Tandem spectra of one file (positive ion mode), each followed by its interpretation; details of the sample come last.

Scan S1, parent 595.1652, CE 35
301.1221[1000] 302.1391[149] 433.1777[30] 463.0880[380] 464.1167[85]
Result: Tentative composition C27H31O15+. A better scan would help confirm this. tR 47.2 min.
Peak assignments: m/z 301.1221 C21H17O2+ | m/z 463.0880 C21H19O12+ (C6H12O3 lost)

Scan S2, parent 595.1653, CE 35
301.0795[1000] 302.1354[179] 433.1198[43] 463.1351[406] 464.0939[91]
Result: Tentative composition C27H31O15+. A better scan would help confirm this. tR 47.2 min.

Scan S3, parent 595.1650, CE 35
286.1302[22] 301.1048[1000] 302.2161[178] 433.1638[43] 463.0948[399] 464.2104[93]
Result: Ion formula C27H31O15+; adduct and structure open. A better scan would help confirm this. tR 47.2 min.

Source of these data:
Listed for the study as a whole: Petroselinum crispum, blank sample
Acquired on: LTQ-FT (Thermo Fisher Scientific)
Sample: tissue: shoot; cultivar: Paramount; organism: Petroselinum crispum; treatment: cultivation shelf grown
Study: LC-MS analysis of parsley
Accession: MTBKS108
